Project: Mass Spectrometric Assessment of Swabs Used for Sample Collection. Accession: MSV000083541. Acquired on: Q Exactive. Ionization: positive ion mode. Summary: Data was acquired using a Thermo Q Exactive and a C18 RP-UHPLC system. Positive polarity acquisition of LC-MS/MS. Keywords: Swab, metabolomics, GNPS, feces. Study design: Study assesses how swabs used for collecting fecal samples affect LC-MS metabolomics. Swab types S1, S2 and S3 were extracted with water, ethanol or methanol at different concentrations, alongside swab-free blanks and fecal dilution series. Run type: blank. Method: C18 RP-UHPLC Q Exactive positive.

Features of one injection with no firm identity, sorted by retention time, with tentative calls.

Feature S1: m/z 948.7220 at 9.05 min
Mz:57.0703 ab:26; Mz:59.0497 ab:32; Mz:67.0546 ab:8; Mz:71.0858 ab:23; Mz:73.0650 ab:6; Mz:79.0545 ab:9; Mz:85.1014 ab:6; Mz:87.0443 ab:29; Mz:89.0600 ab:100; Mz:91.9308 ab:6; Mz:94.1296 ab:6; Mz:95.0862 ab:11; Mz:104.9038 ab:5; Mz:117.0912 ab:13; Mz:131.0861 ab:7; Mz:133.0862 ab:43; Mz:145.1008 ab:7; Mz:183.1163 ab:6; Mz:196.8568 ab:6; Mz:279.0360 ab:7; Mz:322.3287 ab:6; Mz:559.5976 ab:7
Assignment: C48H102NO16+; most likely C48H98O16 as [M+NH4]+. No structure assigned. Likely class: Organooxygen compounds. Confidence 0.76.
Peak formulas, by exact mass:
  57.0703 C4H9+
  59.0497 C3H7O+
  67.0546 C5H7+
  71.0858 C5H11+
  73.0650 C4H9O+
  79.0545 C6H7+
  85.1014 C6H13+
  87.0443 C4H7O2+
  89.0600 C4H9O2+
  95.0862 C7H11+
  117.0912 C6H13O2+
  131.0861 C10H11+
  145.1008 C11H13+
  183.1163 C14H15+
  279.0360 C9H11O10+
Chance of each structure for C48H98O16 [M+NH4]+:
  CCCCCCCCCCCCCCCCCCOCCOCCOCCOCCOCCOCCOCCOCCOCCOCCOCCOCCOCCOCCOCCO 0.48
  something else 0.52

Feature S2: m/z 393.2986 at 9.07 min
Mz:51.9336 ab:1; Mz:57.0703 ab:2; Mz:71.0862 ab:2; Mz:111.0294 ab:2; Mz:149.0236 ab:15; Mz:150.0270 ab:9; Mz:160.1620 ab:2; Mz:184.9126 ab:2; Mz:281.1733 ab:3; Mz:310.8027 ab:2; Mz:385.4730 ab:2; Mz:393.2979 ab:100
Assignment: Ion formula C22H42NaO4+; adduct and structure open.

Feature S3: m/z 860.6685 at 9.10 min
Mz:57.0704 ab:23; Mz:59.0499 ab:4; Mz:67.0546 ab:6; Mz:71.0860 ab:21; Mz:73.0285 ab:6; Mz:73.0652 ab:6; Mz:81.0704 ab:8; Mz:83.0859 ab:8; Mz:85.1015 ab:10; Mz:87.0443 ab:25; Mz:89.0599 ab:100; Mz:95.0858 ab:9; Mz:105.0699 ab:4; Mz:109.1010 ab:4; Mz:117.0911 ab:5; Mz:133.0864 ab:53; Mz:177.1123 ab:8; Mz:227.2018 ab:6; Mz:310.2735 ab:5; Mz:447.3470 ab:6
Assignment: [M+NH4]+ of C44H90O14; a weak lead is CCCCCCCCCCCCCCCCCCOCCOCCOCCOCCOCCOCCOCCOCCOCCOCCOCCOCCOCCO or something close to it. Likely class: Organooxygen compounds. Confidence 0.56.
Peak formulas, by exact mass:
  57.0704 C4H9+
  67.0546 C5H7+
  71.0860 C5H11+
  73.0285 C3H5O2+
  73.0652 C4H9O+
  81.0704 C6H9+
  83.0859 C6H11+
  85.1015 C6H13+
  87.0443 C4H7O2+
  89.0599 C4H9O2+
  95.0858 C7H11+
  105.0699 C8H9+
  109.1010 C8H13+
  117.0911 C6H13O2+
  227.2018 C14H27O2+
  310.2735 C19H36NO2+
  447.3470 C28H47O4+
Chance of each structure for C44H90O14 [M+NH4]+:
  CCCCCCCCCCCCCCCCCCOCCOCCOCCOCCOCCOCCOCCOCCOCCOCCOCCOCCOCCO 0.56
  something else 0.44

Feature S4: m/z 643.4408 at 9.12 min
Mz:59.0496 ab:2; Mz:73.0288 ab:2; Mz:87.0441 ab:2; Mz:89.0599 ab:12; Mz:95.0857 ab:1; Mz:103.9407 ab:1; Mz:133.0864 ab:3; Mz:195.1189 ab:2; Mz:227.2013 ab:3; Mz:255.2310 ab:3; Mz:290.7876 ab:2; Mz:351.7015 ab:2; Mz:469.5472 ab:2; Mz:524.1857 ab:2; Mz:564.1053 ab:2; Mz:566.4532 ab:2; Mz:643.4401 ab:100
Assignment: Low-mass fragments fit 95.0857 C7H11+, 89.0599 C4H9O2+, 87.0441 C4H7O2+, 73.0288 C3H5O2+, 59.0496 C3H7O+. Often a marker: 89.0599 (polyethylene glycol unit); isomers are possible. Candidate ion formulas, none certain: C35H63O10+ (score 0.22, explains 64%).

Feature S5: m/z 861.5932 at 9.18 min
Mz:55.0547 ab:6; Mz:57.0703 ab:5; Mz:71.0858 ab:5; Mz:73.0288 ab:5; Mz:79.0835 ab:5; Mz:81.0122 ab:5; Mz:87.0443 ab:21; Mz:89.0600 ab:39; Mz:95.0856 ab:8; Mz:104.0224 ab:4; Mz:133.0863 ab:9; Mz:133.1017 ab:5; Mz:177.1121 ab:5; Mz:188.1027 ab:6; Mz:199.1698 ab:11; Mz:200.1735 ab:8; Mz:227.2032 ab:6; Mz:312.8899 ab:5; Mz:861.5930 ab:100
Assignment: C44H86NaO14+; most likely C44H86O14 as [M+Na]+. No structure assigned. This ion alone may not settle the call. Confidence 0.89.
Peak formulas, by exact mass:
  55.0547 C4H7+
  57.0703 C4H9+
  71.0858 C5H11+
  73.0288 C3H5O2+
  87.0443 C4H7O2+
  89.0600 C4H9O2+
  95.0856 C7H11+
  199.1698 C12H23O2+
  861.5930 C44H86NaO14+ precursor

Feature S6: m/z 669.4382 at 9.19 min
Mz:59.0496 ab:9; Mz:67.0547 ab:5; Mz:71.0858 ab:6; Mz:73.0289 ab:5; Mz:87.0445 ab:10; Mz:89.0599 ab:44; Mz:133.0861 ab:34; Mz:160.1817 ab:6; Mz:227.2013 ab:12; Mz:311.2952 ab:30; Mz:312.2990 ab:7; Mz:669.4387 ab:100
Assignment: Low-mass fragments fit 160.1817 C8H22N3+, 89.0599 C4H9O2+, 87.0445 C4H7O2+, 73.0289 C3H5O2+, 71.0858 C5H11+, 67.0547 C5H7+, 59.0496 C3H7O+. Often a marker: 89.0599 (polyethylene glycol unit); isomers are possible.

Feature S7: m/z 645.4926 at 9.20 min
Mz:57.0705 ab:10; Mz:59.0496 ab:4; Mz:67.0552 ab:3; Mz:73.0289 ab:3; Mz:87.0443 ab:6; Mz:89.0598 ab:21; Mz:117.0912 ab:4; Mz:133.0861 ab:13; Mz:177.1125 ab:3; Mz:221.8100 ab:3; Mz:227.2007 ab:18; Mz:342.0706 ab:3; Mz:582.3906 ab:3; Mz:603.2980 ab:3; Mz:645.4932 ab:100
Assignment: [M+Na]+ of C34H70O9; a weak lead is CCCCCCCCCCCCCCCCCCOCCOCCOCCOCCOCCOCCOCCOCCO or something close to it. Likely class: Organooxygen compounds. This ion alone may not settle the call. Confidence 0.56.
Peak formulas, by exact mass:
  57.0705 C4H9+
  59.0496 C3H7O+
  67.0552 C5H7+
  73.0289 C3H5O2+
  87.0443 C4H7O2+
  117.0912 C6H13O2+
  227.2007 C14H27O2+
  645.4932 C34H70NaO9+ precursor

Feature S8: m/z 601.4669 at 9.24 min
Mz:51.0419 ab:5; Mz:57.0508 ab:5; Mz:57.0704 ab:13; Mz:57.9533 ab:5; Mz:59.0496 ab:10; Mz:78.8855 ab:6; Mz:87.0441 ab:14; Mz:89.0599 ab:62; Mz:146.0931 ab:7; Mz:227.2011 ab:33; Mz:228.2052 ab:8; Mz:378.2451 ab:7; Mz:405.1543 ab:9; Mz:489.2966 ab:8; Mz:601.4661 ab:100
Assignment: C32H66NaO8+; most likely C32H66O8 as [M+Na]+. No structure assigned. This ion alone may not settle the call. Confidence 0.76.
Peak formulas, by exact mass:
  57.0704 C4H9+
  59.0496 C3H7O+
  87.0441 C4H7O2+
  227.2011 C14H27O2+
  601.4661 C32H66NaO8+ precursor

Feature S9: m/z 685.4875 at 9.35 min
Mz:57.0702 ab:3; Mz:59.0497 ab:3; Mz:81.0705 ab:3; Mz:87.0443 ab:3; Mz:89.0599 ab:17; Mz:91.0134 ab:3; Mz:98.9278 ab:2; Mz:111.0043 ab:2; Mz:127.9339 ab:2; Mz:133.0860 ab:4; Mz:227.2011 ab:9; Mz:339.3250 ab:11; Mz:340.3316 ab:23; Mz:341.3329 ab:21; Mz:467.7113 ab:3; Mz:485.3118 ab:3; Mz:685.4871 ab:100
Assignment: Low-mass fragments fit 89.0599 C4H9O2+, 87.0443 C4H7O2+, 81.0705 C6H9+, 59.0497 C3H7O+, 57.0702 C4H9+. Often a marker: 89.0599 (polyethylene glycol unit); isomers are possible.

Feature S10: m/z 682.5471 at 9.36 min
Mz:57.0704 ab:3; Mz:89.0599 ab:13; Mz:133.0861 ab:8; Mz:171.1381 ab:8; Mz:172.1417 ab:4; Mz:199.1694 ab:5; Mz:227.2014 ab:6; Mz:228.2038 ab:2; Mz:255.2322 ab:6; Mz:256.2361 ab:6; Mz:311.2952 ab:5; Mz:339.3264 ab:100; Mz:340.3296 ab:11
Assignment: C36H76NO10+; most likely C36H72O10 as [M+NH4]+. No structure assigned. Confidence 0.83.
Peak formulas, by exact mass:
  171.1381 C10H19O2+
  199.1694 C12H23O2+
  227.2014 C14H27O2+
  255.2322 C16H31O2+
  311.2952 C20H39O2+
  339.3264 C22H43O2+
Chance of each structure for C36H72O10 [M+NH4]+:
  CCCCCCCCCCCCCCCCCCCC(=O)OCCOCCOCCOCCOCCOCCOCCOCCO (in silico) 0.18
  CCCCCCCCC=CCCCCCCCCOCCOCCOCCOCCOCCOCCOCCOCCOCCO 0.05
  something else 0.77

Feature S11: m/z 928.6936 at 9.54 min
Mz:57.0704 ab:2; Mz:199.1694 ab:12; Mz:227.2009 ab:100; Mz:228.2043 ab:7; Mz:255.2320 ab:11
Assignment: [M+NH4]+ of C48H94O15; a weak lead is CCCCCCCCCCCC(=O)OCCOCCOCCOCCOCCOCCOCCOCCOCCOCCOCCOCCOC(=O)CCCCCCCCCCC or something close to it. Likely class: Glycerolipids. Confidence 0.54.
Peak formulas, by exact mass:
  199.1694 C12H23O2+
  227.2009 C14H27O2+
  255.2320 C16H31O2+
Chance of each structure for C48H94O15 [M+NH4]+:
  CCCCCCCCCCCC(=O)OCCOCCOCCOCCOCCOCCOCCOCCOCCOCCOCCOCCOC(=O)CCCCCCCCCCC 0.54
  CCCCCCCCCCCCCC(=O)OCCOCCOCCOCCOCCOCCOCCOCCOCCOCCOCCOCCOC(=O)CCCCCCCCC (in silico) 0.05
  something else 0.41

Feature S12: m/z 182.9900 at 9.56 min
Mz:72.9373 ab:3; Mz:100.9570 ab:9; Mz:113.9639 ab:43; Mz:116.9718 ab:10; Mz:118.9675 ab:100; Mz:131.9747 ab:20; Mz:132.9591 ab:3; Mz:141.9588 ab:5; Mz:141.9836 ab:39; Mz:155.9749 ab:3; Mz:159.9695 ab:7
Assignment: Likely inorganic or metal-containing ion. Confidence 0.80.

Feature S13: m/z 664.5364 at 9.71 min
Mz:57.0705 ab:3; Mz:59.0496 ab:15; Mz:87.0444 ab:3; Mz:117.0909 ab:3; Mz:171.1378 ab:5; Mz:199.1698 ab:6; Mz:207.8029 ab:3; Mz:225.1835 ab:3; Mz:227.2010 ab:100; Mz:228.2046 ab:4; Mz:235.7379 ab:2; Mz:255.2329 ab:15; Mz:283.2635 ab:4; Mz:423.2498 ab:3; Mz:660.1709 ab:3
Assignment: C36H74NO9+; most likely C36H70O9 as [M+NH4]+. No structure assigned. Confidence 0.90.
Peak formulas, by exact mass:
  59.0496 C3H7O+
  171.1378 C10H19O2+
  199.1698 C12H23O2+
  227.2010 C14H27O2+
  255.2329 C16H31O2+
  283.2635 C18H35O2+
Chance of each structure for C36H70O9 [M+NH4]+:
  CCCCCCCCCCCC(=O)OCCOCCOCCOCCOCCOCCOC(=O)CCCCCCCCCCC 0.30
  something else 0.70

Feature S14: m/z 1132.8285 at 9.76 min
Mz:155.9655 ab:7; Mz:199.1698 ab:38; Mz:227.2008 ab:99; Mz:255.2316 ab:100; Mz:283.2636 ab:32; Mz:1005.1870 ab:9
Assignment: Best ion formula, uncertain: C58H118NO19+. Confidence 0.54.
Peak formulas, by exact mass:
  199.1698 C12H23O2+
  227.2008 C14H27O2+
  255.2316 C16H31O2+
  283.2636 C18H35O2+
Chance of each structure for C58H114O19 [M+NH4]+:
  CCCCCCCCCCCCCC(=O)OCCOCCOCCOCCOCCOCCOCCOCCOCCOCCOCCOCCOCCOCCOCCOCCOC(=O)CCCCCCCCCCC (in silico) 0.16
  something else 0.84

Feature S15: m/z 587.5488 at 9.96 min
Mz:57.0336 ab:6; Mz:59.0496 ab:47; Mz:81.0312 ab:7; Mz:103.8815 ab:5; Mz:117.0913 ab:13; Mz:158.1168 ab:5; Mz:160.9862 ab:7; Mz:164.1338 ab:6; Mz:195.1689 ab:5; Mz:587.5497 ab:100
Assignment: Low-mass fragments fit 59.0496 C3H7O+, 57.0336 C3H5O+. Candidate ion formulas, none certain: C38H71N2O2+ (score 0.21, explains 56%).

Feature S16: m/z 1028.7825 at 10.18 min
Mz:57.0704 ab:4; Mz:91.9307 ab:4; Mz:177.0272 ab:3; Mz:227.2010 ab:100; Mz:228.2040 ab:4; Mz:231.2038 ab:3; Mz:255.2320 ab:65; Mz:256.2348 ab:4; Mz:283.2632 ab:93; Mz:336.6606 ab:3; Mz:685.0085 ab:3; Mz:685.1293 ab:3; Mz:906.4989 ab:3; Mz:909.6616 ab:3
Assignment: Best ion formula, uncertain: C54H110NO16+. Confidence 0.58.
Peak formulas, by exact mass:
  227.2010 C14H27O2+
  255.2320 C16H31O2+
  283.2632 C18H35O2+
Chance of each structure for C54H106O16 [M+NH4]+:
  CCCCCCCCCCCCCCCC(=O)OCCOCCOCCOCCOCCOCCOCCOCCOCCOCCOCCOCCOCCOC(=O)CCCCCCCCCCC (in silico) 0.21
  something else 0.79

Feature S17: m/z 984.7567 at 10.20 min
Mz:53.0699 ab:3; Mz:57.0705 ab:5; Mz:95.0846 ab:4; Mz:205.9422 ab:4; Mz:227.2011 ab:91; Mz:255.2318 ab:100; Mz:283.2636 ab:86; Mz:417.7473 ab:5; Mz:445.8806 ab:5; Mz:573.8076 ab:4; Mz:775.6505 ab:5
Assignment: [M+NH4]+ of C52H102O15; a weak lead is CCCCCCCCCCCCCCCC(=O)OCCOCCOCCOCCOCCOCCOCCOCCOCCOCCOCCOCCOC(=O)CCCCCCCCCCC or something close to it. Likely class: Glycerolipids. Confidence 0.67.
Peak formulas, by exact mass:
  57.0705 C4H9+
  227.2011 C14H27O2+
  255.2318 C16H31O2+
  283.2636 C18H35O2+
Chance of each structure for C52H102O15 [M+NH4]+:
  CCCCCCCCCCCCCCCC(=O)OCCOCCOCCOCCOCCOCCOCCOCCOCCOCCOCCOCCOC(=O)CCCCCCCCCCC 0.67
  something else 0.33

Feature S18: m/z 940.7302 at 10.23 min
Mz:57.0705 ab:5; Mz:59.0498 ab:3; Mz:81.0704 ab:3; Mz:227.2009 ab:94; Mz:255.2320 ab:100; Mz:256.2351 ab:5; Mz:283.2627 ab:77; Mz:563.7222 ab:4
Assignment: [M+NH4]+ of C50H98O14; a weak lead is CCCCCCCCCCCCCCCC(=O)OCCOCCOCCOCCOCCOCCOCCOCCOCCOCCOCCOC(=O)CCCCCCCCCCC or something close to it. Likely class: Glycerolipids. Confidence 0.63.
Peak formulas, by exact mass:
  57.0705 C4H9+
  227.2009 C14H27O2+
  255.2320 C16H31O2+
  283.2627 C18H35O2+
Chance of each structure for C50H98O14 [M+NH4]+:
  CCCCCCCCCCCCCCCC(=O)OCCOCCOCCOCCOCCOCCOCCOCCOCCOCCOCCOC(=O)CCCCCCCCCCC 0.63
  something else 0.37

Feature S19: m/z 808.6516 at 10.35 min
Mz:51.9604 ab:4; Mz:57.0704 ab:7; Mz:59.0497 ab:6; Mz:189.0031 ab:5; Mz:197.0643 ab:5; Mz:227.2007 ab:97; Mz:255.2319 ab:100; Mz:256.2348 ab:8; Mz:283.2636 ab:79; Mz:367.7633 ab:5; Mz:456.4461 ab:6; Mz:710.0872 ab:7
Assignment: [M+NH4]+ of C44H86O11; a weak lead is CCCCCCCCCCCCCCCC(=O)OCCOCCOCCOCCOCCOCCOCCOCCOC(=O)CCCCCCCCCCC or something close to it. Likely class: Glycerolipids. Confidence 0.54.
Peak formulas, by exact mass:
  57.0704 C4H9+
  59.0497 C3H7O+
  189.0031 C6H5O7+
  227.2007 C14H27O2+
  255.2319 C16H31O2+
  283.2636 C18H35O2+
Chance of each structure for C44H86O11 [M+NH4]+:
  CCCCCCCCCCCCCCCC(=O)OCCOCCOCCOCCOCCOCCOCCOCCOC(=O)CCCCCCCCCCC 0.54
  CCCCCCCCCCCCCCCCCC(=O)OCCOCCOCCOCCOCCOCCOCCOCCOC(=O)CCCCCCCCC 0.04
  CCCCCCCCCCCCCC(=O)OCCOCCOCCOCCOCCOCCOCCOCCOC(=O)CCCCCCCCCCCCC (in silico) 0.03
  something else 0.39
